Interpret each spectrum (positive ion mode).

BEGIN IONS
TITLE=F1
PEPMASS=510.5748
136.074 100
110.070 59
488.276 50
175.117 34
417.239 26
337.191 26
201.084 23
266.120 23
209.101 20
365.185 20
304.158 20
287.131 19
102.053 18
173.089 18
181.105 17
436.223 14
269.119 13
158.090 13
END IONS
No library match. No formula scored well. Low-mass fragments fit 102.053 C4H8NO2+. RT 2.7 min.

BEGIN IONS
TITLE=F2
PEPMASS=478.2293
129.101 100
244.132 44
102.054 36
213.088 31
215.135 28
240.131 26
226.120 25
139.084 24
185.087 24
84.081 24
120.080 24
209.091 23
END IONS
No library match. No formula scored well. Low-mass fragments fit 102.054 C4H8NO2+, 84.081 C5H10N+. Commonly read as 84.081 (lysine or pipecolate immonium), though other structures fit. RT 3.0 min.

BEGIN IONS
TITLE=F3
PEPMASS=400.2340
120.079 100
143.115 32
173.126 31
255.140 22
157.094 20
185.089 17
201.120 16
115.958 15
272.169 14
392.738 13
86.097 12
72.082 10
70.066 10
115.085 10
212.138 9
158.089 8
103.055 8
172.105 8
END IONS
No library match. No formula scored well. Low-mass fragments fit 115.085 C5H11N2O+, 86.097 C5H12N+, 72.082 C4H10N+, 70.066 C4H8N+. RT 3.2 min.

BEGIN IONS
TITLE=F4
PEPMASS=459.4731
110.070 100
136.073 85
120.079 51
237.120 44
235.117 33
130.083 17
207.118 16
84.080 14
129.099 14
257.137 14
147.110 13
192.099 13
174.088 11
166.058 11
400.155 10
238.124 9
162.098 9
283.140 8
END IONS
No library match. No formula scored well. Low-mass fragments fit 84.080 C5H10N+. RT 3.3 min.

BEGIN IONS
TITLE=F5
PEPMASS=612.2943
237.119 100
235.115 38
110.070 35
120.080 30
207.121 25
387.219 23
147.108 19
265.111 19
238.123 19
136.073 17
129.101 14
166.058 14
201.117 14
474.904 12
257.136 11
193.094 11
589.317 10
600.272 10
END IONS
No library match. No formula scored well. RT 3.3 min.

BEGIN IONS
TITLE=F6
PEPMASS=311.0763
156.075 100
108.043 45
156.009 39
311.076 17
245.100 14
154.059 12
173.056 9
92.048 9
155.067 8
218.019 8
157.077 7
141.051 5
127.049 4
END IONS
Likely Sulfadimethoxine, COc1cc(NS(=O)(=O)c2ccc(N)cc2)nc(OC)n1 (C12H14N4O4S, [M+H]+). Some main peaks are unassigned, so the spectrum may be mixed. RT 3.8 min.

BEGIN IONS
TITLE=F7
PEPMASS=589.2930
343.161 100
344.164 19
133.083 14
589.298 9 C33H41N4O6+ (precursor)
89.060 7
177.109 6
465.223 5 C28H33O6+
345.173 5
464.216 5
144.073 5
END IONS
[M+H]+ of C33H40N4O6; best candidate, uncertain: C=CC1=C(C)C(CC2=NC(=Cc3[nH]c(CC4NC(=O)C(C)=C4CC)c(C)c3CCC(=O)O)C(CCC(=O)O)=C2C)NC1=O. Class: Tetrapyrroles and derivatives. RT 4.0 min.
Candidates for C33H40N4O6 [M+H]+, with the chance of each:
  0.56 C=CC1=C(C)C(CC2=NC(=Cc3[nH]c(CC4NC(=O)C(C)=C4CC)c(C)c3CCC(=O)O)C(CCC(=O)O)=C2C)NC1=O
  0.44 other

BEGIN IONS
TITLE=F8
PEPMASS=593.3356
343.160 100 C14H23N4O6+
344.161 37
591.310 14
466.225 9 C27H32NO6+
467.230 8
345.169 5
133.088 5
177.113 5
468.235 4 C27H34NO6+
END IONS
C33H45N4O6+; most likely C33H44N4O6 as [M+H]+. No structure assigned. Class: Tetrapyrroles and derivatives. This scan alone may not settle the call. RT 4.0 min.
Candidates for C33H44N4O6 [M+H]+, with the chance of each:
  0.10 CCC1=C(C)C(=O)NC1CC1=NC(=Cc2[nH]c(CC3NC(=O)C(CC)C3C)c(C)c2CCC(=O)O)C(CCC(=O)O)=C1C (in silico)
  0.03 CCC=C(C)C(Cc1[nH]c(C=C2N=C(CC3NC(=O)C(C)=C3CC)C(C)=C2CCC(=O)O)c(CCC(=O)O)c1C)NC=O
  0.87 other

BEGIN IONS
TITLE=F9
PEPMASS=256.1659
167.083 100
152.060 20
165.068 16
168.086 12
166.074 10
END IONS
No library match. Candidate ion formulas, none certain: C12H22N3O3+ (score 0.35, explains 66%). RT 4.0 min.

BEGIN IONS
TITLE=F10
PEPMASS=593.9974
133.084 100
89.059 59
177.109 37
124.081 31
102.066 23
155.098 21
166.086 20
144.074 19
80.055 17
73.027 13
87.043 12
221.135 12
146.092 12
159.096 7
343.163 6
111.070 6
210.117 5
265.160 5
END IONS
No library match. No formula scored well. Low-mass fragments fit 89.059 C4H9O2+, 87.043 C4H7O2+, 73.027 C3H5O2+. Commonly read as 89.059 (polyethylene glycol unit), though other structures fit. RT 4.3 min.

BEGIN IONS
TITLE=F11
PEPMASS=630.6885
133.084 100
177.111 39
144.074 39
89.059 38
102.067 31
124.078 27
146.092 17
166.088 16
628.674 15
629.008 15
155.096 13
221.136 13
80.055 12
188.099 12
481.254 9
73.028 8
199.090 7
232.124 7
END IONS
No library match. No formula scored well. Low-mass fragments fit 89.059 C4H9O2+, 73.028 C3H5O2+. Commonly read as 89.059 (polyethylene glycol unit), though other structures fit. RT 4.4 min.

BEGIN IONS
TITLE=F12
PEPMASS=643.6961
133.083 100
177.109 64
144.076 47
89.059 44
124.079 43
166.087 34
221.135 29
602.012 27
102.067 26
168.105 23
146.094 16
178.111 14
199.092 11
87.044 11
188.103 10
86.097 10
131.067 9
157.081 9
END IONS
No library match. No formula scored well. Low-mass fragments fit 89.059 C4H9O2+, 87.044 C4H7O2+, 86.097 C5H12N+. Commonly read as 89.059 (polyethylene glycol unit), though other structures fit. RT 4.4 min.

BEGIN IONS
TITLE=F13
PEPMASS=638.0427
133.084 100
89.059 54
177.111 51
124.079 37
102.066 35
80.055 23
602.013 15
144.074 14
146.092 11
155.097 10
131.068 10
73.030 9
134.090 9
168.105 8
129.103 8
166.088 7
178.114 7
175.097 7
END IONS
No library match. No formula scored well. Low-mass fragments fit 89.059 C4H9O2+, 73.030 C3H5O2+. Commonly read as 89.059 (polyethylene glycol unit), though other structures fit. RT 4.4 min.

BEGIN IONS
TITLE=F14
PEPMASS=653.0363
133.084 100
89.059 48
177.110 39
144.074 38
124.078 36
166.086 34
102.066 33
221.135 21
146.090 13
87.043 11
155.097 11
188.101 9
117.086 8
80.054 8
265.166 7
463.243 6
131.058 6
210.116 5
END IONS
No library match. No formula scored well. Low-mass fragments fit 89.059 C4H9O2+, 87.043 C4H7O2+. Commonly read as 89.059 (polyethylene glycol unit), though other structures fit. RT 4.4 min.

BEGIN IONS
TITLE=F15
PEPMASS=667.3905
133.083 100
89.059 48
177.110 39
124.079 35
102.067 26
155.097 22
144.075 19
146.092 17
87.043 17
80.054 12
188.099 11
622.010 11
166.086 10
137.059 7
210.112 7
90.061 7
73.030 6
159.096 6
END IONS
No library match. No formula scored well. Low-mass fragments fit 89.059 C4H9O2+, 87.043 C4H7O2+, 73.030 C3H5O2+. Commonly read as 89.059 (polyethylene glycol unit), though other structures fit. RT 4.4 min.

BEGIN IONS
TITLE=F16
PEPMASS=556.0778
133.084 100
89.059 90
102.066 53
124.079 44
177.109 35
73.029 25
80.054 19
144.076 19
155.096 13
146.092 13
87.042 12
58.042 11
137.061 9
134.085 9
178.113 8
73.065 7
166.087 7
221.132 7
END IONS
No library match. No formula scored well. Low-mass fragments fit 89.059 C4H9O2+, 87.042 C4H7O2+, 73.029 C3H5O2+. Commonly read as 89.059 (polyethylene glycol unit), though other structures fit. RT 4.5 min.

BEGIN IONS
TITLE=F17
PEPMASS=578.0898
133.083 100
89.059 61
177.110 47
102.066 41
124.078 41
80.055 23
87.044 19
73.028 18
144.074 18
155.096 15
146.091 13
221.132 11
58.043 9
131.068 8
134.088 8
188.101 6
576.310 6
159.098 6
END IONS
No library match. No formula scored well. Low-mass fragments fit 89.059 C4H9O2+, 87.044 C4H7O2+, 73.028 C3H5O2+. Commonly read as 89.059 (polyethylene glycol unit), though other structures fit. RT 4.5 min.

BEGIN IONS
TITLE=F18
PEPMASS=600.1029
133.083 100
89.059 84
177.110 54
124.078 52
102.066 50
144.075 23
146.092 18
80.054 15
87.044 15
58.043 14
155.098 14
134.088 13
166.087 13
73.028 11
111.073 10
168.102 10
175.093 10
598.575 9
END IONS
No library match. No formula scored well. Low-mass fragments fit 89.059 C4H9O2+, 87.044 C4H7O2+, 73.028 C3H5O2+. Commonly read as 89.059 (polyethylene glycol unit), though other structures fit. RT 4.6 min.

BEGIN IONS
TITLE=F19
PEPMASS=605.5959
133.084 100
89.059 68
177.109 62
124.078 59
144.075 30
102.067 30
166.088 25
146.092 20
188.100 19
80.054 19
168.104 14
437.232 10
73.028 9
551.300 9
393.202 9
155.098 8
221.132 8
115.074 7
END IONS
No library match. No formula scored well. Low-mass fragments fit 89.059 C4H9O2+, 73.028 C3H5O2+. Commonly read as 89.059 (polyethylene glycol unit), though other structures fit. RT 4.6 min.

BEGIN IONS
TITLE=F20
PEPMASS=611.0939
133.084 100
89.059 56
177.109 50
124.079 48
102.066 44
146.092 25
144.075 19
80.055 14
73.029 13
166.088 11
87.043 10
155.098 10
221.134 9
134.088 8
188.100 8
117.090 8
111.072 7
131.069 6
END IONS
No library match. No formula scored well. Low-mass fragments fit 89.059 C4H9O2+, 87.043 C4H7O2+, 73.029 C3H5O2+. Commonly read as 89.059 (polyethylene glycol unit), though other structures fit. RT 4.6 min.

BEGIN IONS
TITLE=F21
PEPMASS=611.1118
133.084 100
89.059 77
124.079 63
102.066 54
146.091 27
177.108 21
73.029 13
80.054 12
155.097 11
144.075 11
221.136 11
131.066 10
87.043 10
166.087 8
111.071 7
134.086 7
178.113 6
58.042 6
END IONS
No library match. No formula scored well. Low-mass fragments fit 89.059 C4H9O2+, 87.043 C4H7O2+, 73.029 C3H5O2+. Commonly read as 89.059 (polyethylene glycol unit), though other structures fit. RT 4.6 min.

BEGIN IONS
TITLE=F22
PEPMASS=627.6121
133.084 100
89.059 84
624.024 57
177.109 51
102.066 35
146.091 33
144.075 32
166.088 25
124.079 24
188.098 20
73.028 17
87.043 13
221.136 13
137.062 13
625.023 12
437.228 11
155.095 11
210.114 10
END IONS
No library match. No formula scored well. Low-mass fragments fit 144.075 C5H10N3O2+, 89.059 C4H9O2+, 87.043 C4H7O2+, 73.028 C3H5O2+. Commonly read as 89.059 (polyethylene glycol unit), though other structures fit. RT 4.6 min.

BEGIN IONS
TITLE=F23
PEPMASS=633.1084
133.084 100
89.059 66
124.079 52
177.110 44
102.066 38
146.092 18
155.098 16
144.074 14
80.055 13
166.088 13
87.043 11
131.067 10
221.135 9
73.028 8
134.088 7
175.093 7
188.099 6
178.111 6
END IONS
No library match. No formula scored well. Low-mass fragments fit 89.059 C4H9O2+, 87.043 C4H7O2+, 73.028 C3H5O2+. Commonly read as 89.059 (polyethylene glycol unit), though other structures fit. RT 4.6 min.

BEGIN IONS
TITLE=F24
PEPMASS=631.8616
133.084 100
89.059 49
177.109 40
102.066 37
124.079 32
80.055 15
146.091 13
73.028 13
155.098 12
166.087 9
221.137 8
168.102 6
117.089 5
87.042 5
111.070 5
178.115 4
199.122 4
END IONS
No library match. No formula scored well. Low-mass fragments fit 89.059 C4H9O2+, 73.028 C3H5O2+. Commonly read as 89.059 (polyethylene glycol unit), though other structures fit. RT 4.6 min.

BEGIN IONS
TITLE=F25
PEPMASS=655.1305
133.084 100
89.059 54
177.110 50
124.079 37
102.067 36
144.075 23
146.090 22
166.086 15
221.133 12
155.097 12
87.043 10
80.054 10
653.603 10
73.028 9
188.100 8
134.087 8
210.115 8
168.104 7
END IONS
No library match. No formula scored well. Low-mass fragments fit 89.059 C4H9O2+, 87.043 C4H7O2+, 73.028 C3H5O2+. Commonly read as 89.059 (polyethylene glycol unit), though other structures fit. RT 4.6 min.

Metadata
Source: Homo sapiens
Acquired on: impact
Clinical group: inflammatory bowel disease
Material: intestinal biopsy
Repository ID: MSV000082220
